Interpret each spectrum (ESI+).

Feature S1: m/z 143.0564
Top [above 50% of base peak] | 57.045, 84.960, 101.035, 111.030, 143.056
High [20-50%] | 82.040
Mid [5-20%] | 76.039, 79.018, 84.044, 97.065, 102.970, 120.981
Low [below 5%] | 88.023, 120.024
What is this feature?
Candidate ion formulas, none certain: C4H7N4O2+, score 0.75. If right, neutral C4H6N4O2, [M+H]+. If C4H7N4O2+: peaks explained: 101.035 C3H5N2O2+, 82.040 C3H4N3+, 76.039 C2H6NO2+, 57.045 C2H5N2+. Neutral losses: CH4O to 111.030. Elutes at 0.5 min.

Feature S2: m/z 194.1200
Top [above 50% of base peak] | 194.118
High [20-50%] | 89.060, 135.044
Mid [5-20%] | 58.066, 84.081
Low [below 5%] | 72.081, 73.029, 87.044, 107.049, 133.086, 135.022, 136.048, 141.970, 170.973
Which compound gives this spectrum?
C11H16NO2+; most likely C11H15NO2 as [M+H]+. No structure assigned. (p = 0.82). Elutes at 0.5 min.
Peak formulas, by exact mass: 58.066 C3H8N+; 84.081 C5H10N+; 87.044 C4H7O2+; 107.049 C7H7O+; 135.044 C8H7O2+; 194.118 C11H16NO2+ (precursor)
Possible structures for C11H15NO2 [M+H]+ (probability): Butyl 4-aminobenzoate, CCCCOC(=O)c1ccc(N)cc1, p=0.20; pentyl pyridine-4-carboxylate, CCCCCOC(=O)c1ccncc1, p=0.04; not listed, p=0.76

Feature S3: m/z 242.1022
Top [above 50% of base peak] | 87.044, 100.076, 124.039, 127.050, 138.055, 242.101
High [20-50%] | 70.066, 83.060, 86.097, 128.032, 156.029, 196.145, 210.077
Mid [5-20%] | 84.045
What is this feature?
Candidate ion formulas, none certain: C11H16NO5+, score 0.46. Neutral losses: CH4O to 210.077. Fragments with one fitting formula: 138.055 C7H8NO2+, 100.076 C5H10NO+, 87.044 C4H7O2+, 86.097 C5H12N+, 84.045 C4H6NO+, 83.060 C4H7N2+, 70.066 C4H8N+. Possible markers: 86.097 (leucine or isoleucine immonium), 84.045 (glutamate or glutamine fragment), 70.066 (proline immonium). Elutes at 0.5 min.

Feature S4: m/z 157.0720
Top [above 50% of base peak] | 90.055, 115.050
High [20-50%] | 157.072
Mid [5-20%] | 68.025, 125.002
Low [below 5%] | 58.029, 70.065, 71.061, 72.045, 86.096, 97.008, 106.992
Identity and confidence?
Best ion formula, uncertain: C5H9N4O2+. (p = 0.51). Elutes at 0.5 min.
Peak formulas, by exact mass: 58.029 C2H4NO+; 90.055 C3H8NO2+; 115.050 C4H7N2O2+; 157.072 C5H9N4O2+ (precursor)

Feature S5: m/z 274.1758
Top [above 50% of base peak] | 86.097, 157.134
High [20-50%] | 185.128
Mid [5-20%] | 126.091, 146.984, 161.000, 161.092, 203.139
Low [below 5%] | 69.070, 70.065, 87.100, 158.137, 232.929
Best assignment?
C12H24N3O4+; most likely C12H23N3O4 as [M+H]+. No structure assigned. Likely class: Polypeptides. (p = 0.98). Elutes at 0.5 min.
Peak formulas, by exact mass: 86.097 C5H12N+; 126.091 C7H12NO+; 157.134 C8H17N2O+; 161.092 C6H13N2O3+; 185.128 C9H17N2O2+; 203.139 C9H19N2O3+
Possible structures for C12H23N3O4 [M+H]+ (probability): Leu-Ala-Ala, CC(C)CC(N)C(=O)NC(C)C(=O)NC(C)C(=O)O, p=0.27; Ile-Ala-Ala, CCC(C)C(N)C(=O)NC(C)C(=O)NC(C)C(=O)O, p=0.11; Ala-Ile-Ala, CCC(C)C(NC(=O)C(C)N)C(=O)NC(C)C(=O)O, p=0.06; Ala-Leu-Ala, CC(C)CC(NC(=O)C(C)N)C(=O)NC(C)C(=O)O, p=0.04; not listed, p=0.52

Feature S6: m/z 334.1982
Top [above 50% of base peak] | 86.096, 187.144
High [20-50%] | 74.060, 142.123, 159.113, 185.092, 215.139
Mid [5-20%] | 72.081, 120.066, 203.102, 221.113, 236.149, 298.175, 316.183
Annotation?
[M+H]+ of C14H27N3O6; a weak lead is Thr-Thr-Ile, CCC(C)C(NC(=O)C(NC(=O)C(N)C(C)O)C(C)O)C(=O)O or something close to it. Likely class: Polypeptides. (p = 0.50). Elutes at 0.5 min.
Peak formulas, by exact mass: 72.081 C4H10N+; 74.060 C3H8NO+; 86.096 C5H12N+; 120.066 C4H10NO3+; 142.123 C8H16NO+; 159.113 C7H15N2O2+; 185.092 C8H13N2O3+; 187.144 C9H19N2O2+; 203.102 C8H15N2O4+; 215.139 C10H19N2O3+; 221.113 C8H17N2O5+; 236.149 C10H22NO5+; 298.175 C14H24N3O4+

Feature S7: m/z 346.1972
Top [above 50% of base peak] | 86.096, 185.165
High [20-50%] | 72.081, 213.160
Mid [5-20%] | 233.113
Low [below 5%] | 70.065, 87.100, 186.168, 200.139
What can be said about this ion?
[M+H]+ of C15H27N3O6; a weak lead is Leu-Asp-Val, CC(C)CC(N)C(=O)NC(CC(=O)O)C(=O)NC(C(=O)O)C(C)C or something close to it. Likely class: Polypeptides. (p = 0.51). Elutes at 0.6 min.
Peak formulas, by exact mass: 72.081 C4H10N+; 86.096 C5H12N+; 185.165 C10H21N2O+; 213.160 C11H21N2O2+; 233.113 C9H17N2O5+

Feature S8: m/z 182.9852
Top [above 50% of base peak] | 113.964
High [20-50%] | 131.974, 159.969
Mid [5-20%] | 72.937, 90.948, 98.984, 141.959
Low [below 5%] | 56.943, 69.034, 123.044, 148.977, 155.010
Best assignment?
Reads as inorganic or metal-containing ion. (p = 0.80). Elutes at 0.6 min.

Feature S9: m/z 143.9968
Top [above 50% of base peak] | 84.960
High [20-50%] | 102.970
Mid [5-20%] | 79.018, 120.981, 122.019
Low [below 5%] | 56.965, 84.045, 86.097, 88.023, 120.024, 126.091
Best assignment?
Reads as inorganic or metal-containing ion. (p = 0.80). Elutes at 0.6 min.

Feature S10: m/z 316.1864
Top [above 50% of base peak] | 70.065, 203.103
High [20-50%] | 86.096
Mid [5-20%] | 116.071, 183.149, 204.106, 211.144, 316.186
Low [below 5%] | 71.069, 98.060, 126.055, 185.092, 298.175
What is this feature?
[M+H]+ of C14H25N3O5; a weak lead is Leu-Pro-Ser, CC(C)CC(N)C(=O)N1CCCC1C(=O)NC(CO)C(=O)O or something close to it. Likely class: Polypeptides. (p = 0.52). Elutes at 0.6 min.
Peak formulas, by exact mass: 70.065 C4H8N+; 86.096 C5H12N+; 116.071 C5H10NO2+; 183.149 C10H19N2O+; 203.103 C8H15N2O4+; 211.144 C11H19N2O2+; 316.186 C14H26N3O5+ (precursor)
Possible structures for C14H25N3O5 [M+H]+ (probability): Ile-Pro-Ser, CCC(C)C(N)C(=O)N1CCCC1C(=O)NC(CO)C(=O)O, p=0.30; Leu-Pro-Ser, CC(C)CC(N)C(=O)N1CCCC1C(=O)NC(CO)C(=O)O, p=0.03; not listed, p=0.67

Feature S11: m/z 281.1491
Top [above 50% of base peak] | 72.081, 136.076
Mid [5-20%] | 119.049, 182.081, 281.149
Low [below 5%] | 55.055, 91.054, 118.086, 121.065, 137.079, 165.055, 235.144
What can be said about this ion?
[M+H]+ of C14H20N2O4; a weak lead is Val-Tyr, CC(C)C(N)C(=O)NC(Cc1ccc(O)cc1)C(=O)O or something close to it. Likely class: Carboxylic acids and derivatives. (p = 0.69). Elutes at 0.6 min.
Peak formulas, by exact mass: 55.055 C4H7+; 72.081 C4H10N+; 119.049 C8H7O+; 136.076 C8H10NO+; 165.055 C9H9O3+; 182.081 C9H12NO3+; 281.149 C14H21N2O4+ (precursor)
Possible structures for C14H20N2O4 [M+H]+ (probability): Val-Tyr, CC(C)C(N)C(=O)NC(Cc1ccc(O)cc1)C(=O)O, p=0.22; Tyrosyl-Valine, CC(C)C(NC(=O)C(N)Cc1ccc(O)cc1)C(=O)O, p=0.05; not listed, p=0.73

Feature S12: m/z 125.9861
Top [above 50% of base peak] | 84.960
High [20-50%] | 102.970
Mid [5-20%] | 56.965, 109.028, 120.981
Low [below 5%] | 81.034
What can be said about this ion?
Probably not a sample metabolite as such: calcium adduct ion, CaC3H4NO2+. (p = 0.65). Elutes at 0.6 min.

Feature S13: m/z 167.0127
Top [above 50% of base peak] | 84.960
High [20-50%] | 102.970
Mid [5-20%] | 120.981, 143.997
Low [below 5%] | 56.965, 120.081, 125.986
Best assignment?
Reads as inorganic or metal-containing ion. (p = 0.80). Elutes at 0.6 min.

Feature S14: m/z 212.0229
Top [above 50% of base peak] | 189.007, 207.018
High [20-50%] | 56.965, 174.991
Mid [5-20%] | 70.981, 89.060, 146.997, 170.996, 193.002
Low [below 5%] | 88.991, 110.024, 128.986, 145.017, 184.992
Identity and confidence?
Reads as metal adduct ion. (p = 0.71). Elutes at 0.6 min.

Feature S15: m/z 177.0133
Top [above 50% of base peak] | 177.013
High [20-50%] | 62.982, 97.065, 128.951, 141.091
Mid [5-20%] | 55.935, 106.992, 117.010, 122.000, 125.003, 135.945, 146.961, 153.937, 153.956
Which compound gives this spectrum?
Reads as inorganic or metal-containing ion. A better scan would help confirm this. (p = 0.78). Elutes at 0.7 min.

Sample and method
Source given for the study: environmental samples
MS platform: Q Exactive
Preparation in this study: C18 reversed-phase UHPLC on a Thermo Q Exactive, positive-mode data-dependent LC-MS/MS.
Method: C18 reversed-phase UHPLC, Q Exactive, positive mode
Dataset: EMP 500 Metabolomics
Repository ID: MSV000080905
